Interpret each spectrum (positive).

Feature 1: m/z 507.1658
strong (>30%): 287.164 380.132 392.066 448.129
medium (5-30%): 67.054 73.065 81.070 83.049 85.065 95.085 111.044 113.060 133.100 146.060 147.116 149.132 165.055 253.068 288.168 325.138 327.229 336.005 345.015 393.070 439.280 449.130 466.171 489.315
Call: By mass alone: 149.132 C11H17+, 113.060 C6H9O2+, 111.044 C6H7O2+, 95.085 C7H11+, 85.065 C5H9O+, 83.049 C5H7O+, 81.070 C6H9+, 73.065 C4H9O+, 67.054 C5H7+. Elutes at 5.3 min.

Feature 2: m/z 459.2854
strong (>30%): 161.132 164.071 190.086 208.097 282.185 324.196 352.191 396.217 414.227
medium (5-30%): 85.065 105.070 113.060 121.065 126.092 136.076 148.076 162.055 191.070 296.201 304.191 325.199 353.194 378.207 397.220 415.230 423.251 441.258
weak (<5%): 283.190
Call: Ion formula probably C26H39N2O5+. Confidence 0.77. Elutes at 5.2 min.
Peaks:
- m/z 85.065 C5H9O+
- m/z 105.070 C8H9+
- m/z 113.060 C6H9O2+
- m/z 121.065 C8H9O+
- m/z 126.092 C7H12NO+
- m/z 136.076 C8H10NO+
- m/z 148.076 C9H10NO+
- m/z 161.132 C12H17+
- m/z 162.055 C9H8NO2+
- m/z 164.071 C9H10NO2+
- m/z 190.086 C11H12NO2+
- m/z 191.070 C11H11O3+
- m/z 208.097 C11H14NO3+
- m/z 282.185 C19H24NO+ (C7H15NO4 lost)
- m/z 296.201 C20H26NO+ (C6H13NO4 lost)
- m/z 304.191 C18H26NO3+ (C8H13NO2 lost)
- m/z 324.196 C21H26NO2+ (C5H13NO3 lost)
- m/z 378.207 C24H28NO3+ (C2H11NO2 lost)
- m/z 396.217 C24H30NO4+ (C2H9NO lost)
- m/z 414.227 C24H32NO5+ (C2H7N lost)

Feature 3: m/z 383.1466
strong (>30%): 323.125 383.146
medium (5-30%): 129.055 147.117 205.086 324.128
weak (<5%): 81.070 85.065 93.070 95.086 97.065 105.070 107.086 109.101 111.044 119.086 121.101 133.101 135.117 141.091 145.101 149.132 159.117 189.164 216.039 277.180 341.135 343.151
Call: Ion C20H24NaO6+, likely [M+Na]+ of C20H24O6; structure open. Confidence 0.80. Elutes at 5.2 min.
Peaks:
- m/z 81.070 C6H9+
- m/z 85.065 C5H9O+
- m/z 93.070 C7H9+
- m/z 95.086 C7H11+
- m/z 97.065 C6H9O+
- m/z 107.086 C8H11+
- m/z 109.101 C8H13+
- m/z 111.044 C6H7O2+
- m/z 129.055 C6H9O3+
- m/z 133.101 C10H13+
- m/z 147.117 C11H15+
- m/z 149.132 C11H17+
- m/z 159.117 C12H15+
- m/z 205.086 C12H13O3+ (C8H11NaO3 lost)
- m/z 323.125 C18H20NaO4+ (C2H4O2 lost)
- m/z 383.146 precursor

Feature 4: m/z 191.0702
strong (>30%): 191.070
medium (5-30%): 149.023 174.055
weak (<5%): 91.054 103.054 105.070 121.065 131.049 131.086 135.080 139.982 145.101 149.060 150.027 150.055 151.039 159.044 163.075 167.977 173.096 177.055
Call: Likely calcium adduct ion: CaC5H15N2O3+. Confidence 0.74. Elutes at 5.2 min.

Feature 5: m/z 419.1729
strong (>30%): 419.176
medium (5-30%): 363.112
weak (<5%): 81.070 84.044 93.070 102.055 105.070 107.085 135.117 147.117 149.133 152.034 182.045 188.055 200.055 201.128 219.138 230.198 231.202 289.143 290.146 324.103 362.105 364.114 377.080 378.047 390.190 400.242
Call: By mass alone: 149.133 C11H17+, 147.117 C11H15+, 135.117 C10H15+, 107.085 C8H11+, 105.070 C8H9+, 102.055 C4H8NO2+, 93.070 C7H9+, 84.044 C4H6NO+, 81.070 C6H9+. Possible markers: 84.044 (glutamate or glutamine fragment). Elutes at 5.3 min.

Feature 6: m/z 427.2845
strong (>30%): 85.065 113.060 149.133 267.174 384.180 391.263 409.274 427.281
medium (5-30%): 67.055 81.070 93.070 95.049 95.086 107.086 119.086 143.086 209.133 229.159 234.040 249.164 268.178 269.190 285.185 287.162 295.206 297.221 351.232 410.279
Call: Neutral losses: H2O to 409.274, 2 H2O to 391.263. By mass alone: 149.133 C11H17+, 143.086 C11H11+, 119.086 C9H11+, 113.060 C6H9O2+, 107.086 C8H11+, 95.086 C7H11+, 95.049 C6H7O+, 93.070 C7H9+, 85.065 C5H9O+, 81.070 C6H9+. Elutes at 5.2 min.

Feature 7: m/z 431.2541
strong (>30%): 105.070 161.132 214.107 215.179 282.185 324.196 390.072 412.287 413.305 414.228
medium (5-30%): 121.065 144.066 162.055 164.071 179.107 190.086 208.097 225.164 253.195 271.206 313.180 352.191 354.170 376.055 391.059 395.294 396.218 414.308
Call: Ion C24H35N2O5+, likely [M+NH4]+ of C24H31NO5; structure open. Confidence 0.80. Elutes at 5.2 min.
Peaks:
- m/z 105.070 C8H9+
- m/z 121.065 C8H9O+
- m/z 144.066 C6H10NO3+
- m/z 161.132 C12H17+
- m/z 162.055 C9H8NO2+
- m/z 164.071 C9H10NO2+
- m/z 179.107 C11H15O2+
- m/z 190.086 C11H12NO2+
- m/z 208.097 C11H14NO3+
- m/z 214.107 C10H16NO4+
- m/z 215.179 C16H23+
- m/z 225.164 C17H21+
- m/z 253.195 C19H25+ (C5H10N2O5 lost)
- m/z 271.206 C19H27O+ (C5H8N2O4 lost)
- m/z 282.185 C19H24NO+ (C5H11NO4 lost)
- m/z 313.180 C20H25O3+ (C4H10N2O2 lost)
- m/z 324.196 C21H26NO2+ (C3H9NO3 lost)
- m/z 352.191 C22H26NO3+ (C2H9NO2 lost)
- m/z 354.170 C21H24NO4+ (C3H11NO lost)
- m/z 396.218 C24H30NO4+ (H2O + NH3 lost)
- m/z 414.228 C24H32NO5+ (NH3 lost)

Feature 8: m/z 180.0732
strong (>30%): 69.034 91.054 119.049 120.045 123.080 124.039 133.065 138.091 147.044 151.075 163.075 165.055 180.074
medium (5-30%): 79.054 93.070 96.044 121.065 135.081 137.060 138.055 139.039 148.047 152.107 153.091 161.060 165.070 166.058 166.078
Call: By mass alone: 96.044 C5H6NO+, 69.034 C4H5O+. Elutes at 5.3 min.

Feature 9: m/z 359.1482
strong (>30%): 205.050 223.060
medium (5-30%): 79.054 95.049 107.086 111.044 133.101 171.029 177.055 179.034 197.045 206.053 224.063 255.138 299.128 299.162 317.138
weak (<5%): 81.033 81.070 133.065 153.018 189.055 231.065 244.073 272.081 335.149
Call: Ion formula probably C20H23O6+. This scan alone may not settle the call. Confidence 0.84. Elutes at 5.1 min.
Peaks:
- m/z 79.054 C6H7+
- m/z 81.033 C5H5O+
- m/z 95.049 C6H7O+
- m/z 107.086 C8H11+
- m/z 111.044 C6H7O2+
- m/z 133.101 C10H13+
- m/z 171.029 C7H7O5+ (C13H16O lost)
- m/z 177.055 C10H9O3+ (C10H14O3 lost)
- m/z 179.034 C9H7O4+ (C11H16O2 lost)
- m/z 197.045 C9H9O5+ (C11H14O lost)
- m/z 205.050 C11H9O4+ (C9H14O2 lost)
- m/z 223.060 C11H11O5+ (C9H12O lost)
- m/z 255.138 C17H19O2+ (C3H4O4 lost)
- m/z 299.128 C18H19O4+ (C2H4O2 lost)
- m/z 317.138 C18H21O5+ (C2H2O lost)

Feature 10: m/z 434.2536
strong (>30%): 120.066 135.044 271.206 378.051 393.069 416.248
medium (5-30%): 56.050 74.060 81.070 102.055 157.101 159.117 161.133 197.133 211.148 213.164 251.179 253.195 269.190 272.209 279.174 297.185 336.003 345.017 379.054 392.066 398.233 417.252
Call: Ion C24H36NO6+, likely [M+H]+ of C24H35NO6; structure open. Confidence 0.80. Elutes at 5.3 min.
Peaks:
- m/z 56.050 C3H6N+
- m/z 74.060 C3H8NO+
- m/z 81.070 C6H9+
- m/z 102.055 C4H8NO2+
- m/z 120.066 C4H10NO3+
- m/z 135.044 C8H7O2+
- m/z 157.101 C12H13+
- m/z 159.117 C12H15+
- m/z 161.133 C12H17+
- m/z 197.133 C15H17+
- m/z 211.148 C16H19+
- m/z 213.164 C16H21+
- m/z 251.179 C19H23+ (C5H13NO6 lost)
- m/z 253.195 C19H25+ (C5H11NO6 lost)
- m/z 269.190 C19H25O+ (C5H11NO5 lost)
- m/z 271.206 C19H27O+ (C5H9NO5 lost)
- m/z 297.185 C20H25O2+ (C4H11NO4 lost)
- m/z 398.233 C24H32NO4+ (2 H2O lost)

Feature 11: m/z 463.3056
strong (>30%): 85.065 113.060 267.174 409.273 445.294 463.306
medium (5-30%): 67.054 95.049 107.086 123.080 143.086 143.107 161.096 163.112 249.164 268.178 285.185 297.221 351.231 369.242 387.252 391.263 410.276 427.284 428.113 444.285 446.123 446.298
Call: Ion C27H43O6+, likely [M+H]+ of C27H42O6; structure open. Likely class: Steroids and steroid derivatives. Confidence 0.81. Elutes at 5.3 min.
Peaks:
- m/z 67.054 C5H7+
- m/z 85.065 C5H9O+
- m/z 95.049 C6H7O+
- m/z 107.086 C8H11+
- m/z 113.060 C6H9O2+
- m/z 123.080 C8H11O+
- m/z 143.086 C11H11+
- m/z 143.107 C8H15O2+
- m/z 161.096 C11H13O+
- m/z 163.112 C11H15O+
- m/z 249.164 C19H21+
- m/z 285.185 C19H25O2+ (C8H18O4 lost)
- m/z 297.221 C21H29O+ (C6H14O5 lost)
- m/z 351.231 C24H31O2+ (C3H12O4 lost)
- m/z 369.242 C24H33O3+ (C3H10O3 lost)
- m/z 387.252 C24H35O4+ (C3H8O2 lost)
- m/z 391.263 C27H35O2+ (H8O4 lost)
- m/z 409.273 C27H37O3+ (3 H2O lost)
- m/z 427.284 C27H39O4+ (2 H2O lost)
- m/z 445.294 C27H41O5+ (H2O lost)
- m/z 463.306 precursor

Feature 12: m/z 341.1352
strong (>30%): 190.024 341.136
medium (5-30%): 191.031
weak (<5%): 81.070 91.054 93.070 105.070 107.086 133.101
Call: Ion C18H22NaO5+, likely [M+Na]+ of C18H22O5; structure open. This ion alone may not settle the call. Confidence 0.75. Elutes at 5.3 min.
Peaks:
- m/z 105.070 C8H9+
- m/z 107.086 C8H11+
- m/z 133.101 C10H13+
- m/z 190.024 C8H7NaO4+•
- m/z 191.031 C8H8NaO4+ (C10H14O lost)
- m/z 341.136 precursor

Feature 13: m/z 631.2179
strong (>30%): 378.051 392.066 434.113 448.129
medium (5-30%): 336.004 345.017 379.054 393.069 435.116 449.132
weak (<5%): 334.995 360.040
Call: No annotation. Elutes at 5.3 min.

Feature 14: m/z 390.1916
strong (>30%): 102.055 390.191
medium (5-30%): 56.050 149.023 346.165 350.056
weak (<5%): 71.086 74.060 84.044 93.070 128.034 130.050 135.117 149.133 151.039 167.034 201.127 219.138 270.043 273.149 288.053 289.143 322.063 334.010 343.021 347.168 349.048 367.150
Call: Ion C21H28NO6+, likely [M+H]+ of C21H27NO6; structure open. Confidence 0.76. Elutes at 5.3 min.
Peaks:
- m/z 56.050 C3H6N+
- m/z 74.060 C3H8NO+
- m/z 84.044 C4H6NO+
- m/z 102.055 C4H8NO2+
- m/z 130.050 C5H8NO3+
- m/z 135.117 C10H15+
- m/z 149.023 C8H5O3+
- m/z 149.133 C11H17+
- m/z 167.034 C8H7O4+
- m/z 201.127 C14H17O+ (C7H11NO5 lost)
- m/z 219.138 C14H19O2+ (C7H9NO4 lost)
- m/z 273.149 C17H21O3+ (C4H7NO3 lost)
- m/z 289.143 C17H21O4+ (C4H7NO2 lost)
- m/z 346.165 C19H24NO5+ (C2H4O lost)
- m/z 390.191 precursor

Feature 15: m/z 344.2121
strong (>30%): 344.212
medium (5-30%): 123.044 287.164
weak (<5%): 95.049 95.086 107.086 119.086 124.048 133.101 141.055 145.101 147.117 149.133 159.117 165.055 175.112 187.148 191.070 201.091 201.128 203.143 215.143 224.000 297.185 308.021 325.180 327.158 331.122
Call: By mass alone: 159.117 C12H15+, 149.133 C11H17+, 147.117 C11H15+, 145.101 C11H13+, 141.055 C7H9O3+, 133.101 C10H13+, 123.044 C7H7O2+, 119.086 C9H11+, 107.086 C8H11+, 95.086 C7H11+, 95.049 C6H7O+. Elutes at 5.3 min.

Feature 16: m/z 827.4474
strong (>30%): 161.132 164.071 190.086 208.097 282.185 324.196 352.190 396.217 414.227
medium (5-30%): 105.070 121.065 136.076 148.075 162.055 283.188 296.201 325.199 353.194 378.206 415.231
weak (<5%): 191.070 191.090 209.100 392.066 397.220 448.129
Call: Ion formula probably C48H63N2O10+. Confidence 0.77. Elutes at 5.2 min.
Peaks:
- m/z 105.070 C8H9+
- m/z 121.065 C8H9O+
- m/z 136.076 C8H10NO+
- m/z 148.075 C9H10NO+
- m/z 161.132 C12H17+
- m/z 162.055 C9H8NO2+
- m/z 164.071 C9H10NO2+
- m/z 190.086 C11H12NO2+
- m/z 191.070 C11H11O3+
- m/z 208.097 C11H14NO3+
- m/z 282.185 C19H24NO+
- m/z 296.201 C20H26NO+
- m/z 324.196 C21H26NO2+
- m/z 352.190 C22H26NO3+
- m/z 378.206 C24H28NO3+
- m/z 396.217 C24H30NO4+
- m/z 414.227 C24H32NO5+

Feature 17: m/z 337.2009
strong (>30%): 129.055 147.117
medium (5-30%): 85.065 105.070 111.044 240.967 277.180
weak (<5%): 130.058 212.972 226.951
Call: Ion formula probably C19H29O5+. Confidence 0.77. Elutes at 5.1 min.
Peaks:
- m/z 85.065 C5H9O+
- m/z 105.070 C8H9+
- m/z 111.044 C6H7O2+
- m/z 129.055 C6H9O3+
- m/z 147.117 C11H15+ (C8H14O5 lost)
- m/z 277.180 C17H25O3+ (C2H4O2 lost)

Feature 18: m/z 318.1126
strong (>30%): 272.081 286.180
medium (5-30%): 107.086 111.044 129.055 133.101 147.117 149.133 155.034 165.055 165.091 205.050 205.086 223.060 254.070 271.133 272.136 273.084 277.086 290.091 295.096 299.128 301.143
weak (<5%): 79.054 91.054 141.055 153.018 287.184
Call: By mass alone: 165.091 C10H13O2+, 155.034 C7H7O4+, 133.101 C10H13+, 129.055 C6H9O3+, 111.044 C6H7O2+, 107.086 C8H11+. Elutes at 5.2 min.

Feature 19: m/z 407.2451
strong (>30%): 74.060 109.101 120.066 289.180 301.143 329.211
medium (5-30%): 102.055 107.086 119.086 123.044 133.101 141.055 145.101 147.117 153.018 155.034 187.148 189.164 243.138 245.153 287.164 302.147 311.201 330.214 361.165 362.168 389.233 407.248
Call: By mass alone: 155.034 C7H7O4+, 147.117 C11H15+, 145.101 C11H13+, 141.055 C7H9O3+, 133.101 C10H13+, 123.044 C7H7O2+, 120.066 C4H10NO3+, 119.086 C9H11+, 109.101 C8H13+, 107.086 C8H11+, 102.055 C4H8NO2+, 74.060 C3H8NO+. Elutes at 5.1 min.

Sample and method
Species: Alternaria
Acquired on: Q Exactive
Extract: ethyl acetate
Time: 3 weeks
Method: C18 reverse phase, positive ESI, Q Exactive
Material: fungal culture extract
Dataset: Chemical and Genetic Fungal Diversity
MassIVE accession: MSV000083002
